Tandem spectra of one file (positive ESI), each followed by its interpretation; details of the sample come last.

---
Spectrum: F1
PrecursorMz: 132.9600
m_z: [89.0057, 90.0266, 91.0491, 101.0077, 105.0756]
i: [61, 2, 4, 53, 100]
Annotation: Reads as inorganic or metal-containing ion. This scan alone may not settle the call. Confidence 0.78. tR 662 s.

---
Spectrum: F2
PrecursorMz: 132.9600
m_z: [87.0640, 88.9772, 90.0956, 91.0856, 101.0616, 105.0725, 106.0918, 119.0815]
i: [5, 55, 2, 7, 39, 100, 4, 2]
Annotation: Reads as inorganic or metal-containing ion. This scan alone may not settle the call. Confidence 0.78. tR 662 s.

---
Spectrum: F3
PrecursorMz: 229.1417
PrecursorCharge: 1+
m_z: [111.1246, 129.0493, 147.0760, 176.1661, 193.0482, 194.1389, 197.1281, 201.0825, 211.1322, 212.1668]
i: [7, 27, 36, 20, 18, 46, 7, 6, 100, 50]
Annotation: Tentative composition C12H21O4+. This scan alone may not settle the call. Some main peaks are unassigned, so the spectrum may be mixed. tR 662 s.

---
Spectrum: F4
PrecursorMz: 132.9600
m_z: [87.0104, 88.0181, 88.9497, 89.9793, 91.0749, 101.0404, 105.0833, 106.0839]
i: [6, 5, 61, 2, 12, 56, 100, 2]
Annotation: Reads as inorganic or metal-containing ion. This scan alone may not settle the call. Confidence 0.78. tR 663 s.

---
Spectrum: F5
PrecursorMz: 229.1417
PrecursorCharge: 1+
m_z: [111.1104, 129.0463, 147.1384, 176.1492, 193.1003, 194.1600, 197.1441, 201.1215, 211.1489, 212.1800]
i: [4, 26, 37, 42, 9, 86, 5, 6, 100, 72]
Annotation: Tentative composition C12H21O4+. This scan alone may not settle the call. Some main peaks are unassigned, so the spectrum may be mixed. tR 663 s.

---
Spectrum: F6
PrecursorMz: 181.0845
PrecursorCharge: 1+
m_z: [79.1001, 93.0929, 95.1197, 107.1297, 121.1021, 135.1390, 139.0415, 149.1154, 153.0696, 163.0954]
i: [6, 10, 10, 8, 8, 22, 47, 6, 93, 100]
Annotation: Tentative composition C10H13O3+. This scan alone may not settle the call. Some main peaks are unassigned, so the spectrum may be mixed. tR 665 s.

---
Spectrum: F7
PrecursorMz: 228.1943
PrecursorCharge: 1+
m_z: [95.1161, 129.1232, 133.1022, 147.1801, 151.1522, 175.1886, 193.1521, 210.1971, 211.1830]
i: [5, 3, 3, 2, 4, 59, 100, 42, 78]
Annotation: Tentative composition C13H26NO2+. This scan alone may not settle the call. Some main peaks are unassigned, so the spectrum may be mixed. tR 665 s.

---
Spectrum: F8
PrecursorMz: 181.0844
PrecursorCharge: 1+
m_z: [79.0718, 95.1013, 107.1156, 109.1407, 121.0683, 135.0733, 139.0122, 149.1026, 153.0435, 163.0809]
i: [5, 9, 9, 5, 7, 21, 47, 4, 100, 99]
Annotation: Tentative composition C10H13O3+. This scan alone may not settle the call. Some main peaks are unassigned, so the spectrum may be mixed. tR 666 s.

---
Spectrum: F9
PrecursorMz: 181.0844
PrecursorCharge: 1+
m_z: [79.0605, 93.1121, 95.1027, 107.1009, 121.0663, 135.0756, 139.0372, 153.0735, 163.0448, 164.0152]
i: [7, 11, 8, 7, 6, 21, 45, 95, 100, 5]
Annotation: Tentative composition C10H13O3+. This scan alone may not settle the call. Some main peaks are unassigned, so the spectrum may be mixed. tR 666 s.

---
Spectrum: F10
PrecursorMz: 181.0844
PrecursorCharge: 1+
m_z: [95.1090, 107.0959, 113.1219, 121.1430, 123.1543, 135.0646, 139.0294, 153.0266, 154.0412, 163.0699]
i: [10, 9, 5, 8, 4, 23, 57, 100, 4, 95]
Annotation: Tentative composition C10H13O3+. This scan alone may not settle the call. Some main peaks are unassigned, so the spectrum may be mixed. tR 667 s.

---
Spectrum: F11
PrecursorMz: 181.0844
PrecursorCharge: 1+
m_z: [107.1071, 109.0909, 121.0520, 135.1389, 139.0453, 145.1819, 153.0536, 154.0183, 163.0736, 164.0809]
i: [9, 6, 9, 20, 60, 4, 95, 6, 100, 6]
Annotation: Tentative composition C10H13O3+. This scan alone may not settle the call. tR 668 s.

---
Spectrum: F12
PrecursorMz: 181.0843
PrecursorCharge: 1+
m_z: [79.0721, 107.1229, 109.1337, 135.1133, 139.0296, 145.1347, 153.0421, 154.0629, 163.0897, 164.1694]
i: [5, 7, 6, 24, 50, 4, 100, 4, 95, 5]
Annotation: Tentative composition C10H13O3+. This scan alone may not settle the call. Some main peaks are unassigned, so the spectrum may be mixed. tR 669 s.

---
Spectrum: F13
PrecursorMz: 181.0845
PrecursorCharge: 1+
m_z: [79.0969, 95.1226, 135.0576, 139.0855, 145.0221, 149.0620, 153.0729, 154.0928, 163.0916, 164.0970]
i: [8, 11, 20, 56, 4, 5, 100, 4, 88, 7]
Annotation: Tentative composition C10H13O3+. This scan alone may not settle the call. Some main peaks are unassigned, so the spectrum may be mixed. tR 670 s.

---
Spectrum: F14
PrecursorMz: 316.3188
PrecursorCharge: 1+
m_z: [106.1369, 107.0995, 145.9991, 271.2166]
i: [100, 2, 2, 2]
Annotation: Tentative composition C19H42NO2+. This scan alone may not settle the call. Some main peaks are unassigned, so the spectrum may be mixed. tR 670 s.

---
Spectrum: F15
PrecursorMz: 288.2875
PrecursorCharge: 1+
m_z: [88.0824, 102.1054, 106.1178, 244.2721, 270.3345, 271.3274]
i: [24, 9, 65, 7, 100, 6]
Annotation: Tentative composition C17H38NO2+. This scan alone may not settle the call. Some main peaks are unassigned, so the spectrum may be mixed. tR 671 s.

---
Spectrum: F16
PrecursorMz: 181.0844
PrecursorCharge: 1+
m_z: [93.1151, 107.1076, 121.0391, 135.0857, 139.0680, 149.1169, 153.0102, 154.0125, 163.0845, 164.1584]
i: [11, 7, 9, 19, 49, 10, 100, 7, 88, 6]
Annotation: Tentative composition C10H13O3+. This scan alone may not settle the call. Some main peaks are unassigned, so the spectrum may be mixed. tR 671 s.

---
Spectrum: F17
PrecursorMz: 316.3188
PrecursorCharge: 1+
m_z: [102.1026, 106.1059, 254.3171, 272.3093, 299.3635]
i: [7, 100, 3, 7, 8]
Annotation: Tentative composition C19H42NO2+. This scan alone may not settle the call. Some main peaks are unassigned, so the spectrum may be mixed. tR 671 s.

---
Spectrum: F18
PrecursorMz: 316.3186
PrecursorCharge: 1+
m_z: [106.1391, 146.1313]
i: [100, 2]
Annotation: Tentative composition C19H42NO2+. This scan alone may not settle the call. Some main peaks are unassigned, so the spectrum may be mixed. tR 671 s.

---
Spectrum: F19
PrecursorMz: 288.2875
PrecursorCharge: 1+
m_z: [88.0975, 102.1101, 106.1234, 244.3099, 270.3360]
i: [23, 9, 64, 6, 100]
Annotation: Tentative composition C17H38NO2+. This scan alone may not settle the call. Some main peaks are unassigned, so the spectrum may be mixed. tR 672 s.

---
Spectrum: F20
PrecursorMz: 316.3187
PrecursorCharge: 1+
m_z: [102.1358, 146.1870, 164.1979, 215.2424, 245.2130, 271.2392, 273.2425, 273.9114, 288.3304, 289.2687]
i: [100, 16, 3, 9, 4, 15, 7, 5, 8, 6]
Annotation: Tentative composition C19H42NO2+. This scan alone may not settle the call. Some main peaks are unassigned, so the spectrum may be mixed. tR 672 s.

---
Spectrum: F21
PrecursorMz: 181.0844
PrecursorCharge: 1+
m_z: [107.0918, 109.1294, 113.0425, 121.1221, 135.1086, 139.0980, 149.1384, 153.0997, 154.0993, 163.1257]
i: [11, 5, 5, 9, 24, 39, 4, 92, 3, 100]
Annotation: Tentative composition C10H13O3+. This scan alone may not settle the call. Some main peaks are unassigned, so the spectrum may be mixed. tR 672 s.

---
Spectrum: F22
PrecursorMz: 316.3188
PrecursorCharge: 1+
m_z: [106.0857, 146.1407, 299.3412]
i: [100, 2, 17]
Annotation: Tentative composition C19H42NO2+. This scan alone may not settle the call. Confidence 0.70. tR 673 s.

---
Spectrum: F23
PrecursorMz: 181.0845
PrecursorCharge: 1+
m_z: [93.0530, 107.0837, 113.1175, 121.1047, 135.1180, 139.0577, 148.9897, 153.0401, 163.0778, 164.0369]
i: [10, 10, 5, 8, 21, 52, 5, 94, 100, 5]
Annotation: Tentative composition C10H13O3+. This scan alone may not settle the call. Some main peaks are unassigned, so the spectrum may be mixed. tR 673 s.

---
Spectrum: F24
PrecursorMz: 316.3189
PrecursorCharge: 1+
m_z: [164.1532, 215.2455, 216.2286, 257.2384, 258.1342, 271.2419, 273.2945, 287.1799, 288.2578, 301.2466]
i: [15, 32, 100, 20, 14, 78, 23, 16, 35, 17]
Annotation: Tentative composition C19H42NO2+. This scan alone may not settle the call. Some main peaks are unassigned, so the spectrum may be mixed. tR 674 s.

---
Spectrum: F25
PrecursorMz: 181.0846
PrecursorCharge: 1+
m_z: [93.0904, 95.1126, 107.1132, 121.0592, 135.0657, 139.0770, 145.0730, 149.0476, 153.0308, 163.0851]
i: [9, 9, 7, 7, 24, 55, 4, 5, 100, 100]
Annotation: Tentative composition C10H13O3+. This scan alone may not settle the call. Some main peaks are unassigned, so the spectrum may be mixed. tR 674 s.

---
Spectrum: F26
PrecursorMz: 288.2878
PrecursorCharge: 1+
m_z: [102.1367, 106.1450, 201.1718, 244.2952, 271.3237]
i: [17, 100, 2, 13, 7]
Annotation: Tentative composition C17H38NO2+. This scan alone may not settle the call. Some main peaks are unassigned, so the spectrum may be mixed. tR 675 s.

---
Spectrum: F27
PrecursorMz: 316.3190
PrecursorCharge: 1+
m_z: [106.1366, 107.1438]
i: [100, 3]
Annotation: Tentative composition C19H42NO2+. This scan alone may not settle the call. Some main peaks are unassigned, so the spectrum may be mixed. tR 675 s.

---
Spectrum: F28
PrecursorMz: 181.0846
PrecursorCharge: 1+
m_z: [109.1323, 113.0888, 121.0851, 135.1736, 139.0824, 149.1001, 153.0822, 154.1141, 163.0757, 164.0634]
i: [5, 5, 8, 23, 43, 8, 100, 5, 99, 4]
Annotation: Tentative composition C10H13O3+. This scan alone may not settle the call. Some main peaks are unassigned, so the spectrum may be mixed. tR 675 s.

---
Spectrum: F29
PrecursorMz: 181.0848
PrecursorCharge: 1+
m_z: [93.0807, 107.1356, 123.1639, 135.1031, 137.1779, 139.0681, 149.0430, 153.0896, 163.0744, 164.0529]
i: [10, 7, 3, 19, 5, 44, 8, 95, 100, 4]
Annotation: Tentative composition C10H13O3+. This scan alone may not settle the call. Confidence 0.67. tR 676 s.
Peak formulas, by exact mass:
- m/z 153.0896 C9H13O2+
- m/z 163.0744 C10H11O2+

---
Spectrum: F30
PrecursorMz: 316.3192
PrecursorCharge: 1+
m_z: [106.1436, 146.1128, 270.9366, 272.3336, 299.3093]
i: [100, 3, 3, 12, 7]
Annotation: Tentative composition C19H42NO2+. This scan alone may not settle the call. Some main peaks are unassigned, so the spectrum may be mixed. tR 676 s.

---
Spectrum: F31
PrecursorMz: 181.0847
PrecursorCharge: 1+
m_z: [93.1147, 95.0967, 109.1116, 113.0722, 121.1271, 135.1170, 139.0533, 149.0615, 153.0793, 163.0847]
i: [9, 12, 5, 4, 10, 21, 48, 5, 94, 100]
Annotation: Tentative composition C10H13O3+. This scan alone may not settle the call. Some main peaks are unassigned, so the spectrum may be mixed. tR 677 s.

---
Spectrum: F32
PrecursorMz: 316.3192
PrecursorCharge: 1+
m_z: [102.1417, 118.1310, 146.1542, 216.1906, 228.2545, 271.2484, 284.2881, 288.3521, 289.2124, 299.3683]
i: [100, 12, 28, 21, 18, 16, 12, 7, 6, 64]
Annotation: Tentative composition C19H42NO2+. This scan alone may not settle the call. Some main peaks are unassigned, so the spectrum may be mixed. tR 677 s.

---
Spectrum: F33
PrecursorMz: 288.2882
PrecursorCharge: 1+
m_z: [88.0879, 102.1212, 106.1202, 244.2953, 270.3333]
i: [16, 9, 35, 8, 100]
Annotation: Tentative composition C17H38NO2+. This scan alone may not settle the call. Some main peaks are unassigned, so the spectrum may be mixed. tR 677 s.

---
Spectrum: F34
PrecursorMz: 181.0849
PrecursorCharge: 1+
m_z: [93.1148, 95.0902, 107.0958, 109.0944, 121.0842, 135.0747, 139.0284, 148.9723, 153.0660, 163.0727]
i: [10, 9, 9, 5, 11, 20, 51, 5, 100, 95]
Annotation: Tentative composition C10H13O3+. This scan alone may not settle the call. Some main peaks are unassigned, so the spectrum may be mixed. tR 677 s.

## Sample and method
Species: Homo sapiens
Mass spectrometer: LTQ Orbitrap Velos (Thermo Scientific)
Sample: material: maternal plasma
Study: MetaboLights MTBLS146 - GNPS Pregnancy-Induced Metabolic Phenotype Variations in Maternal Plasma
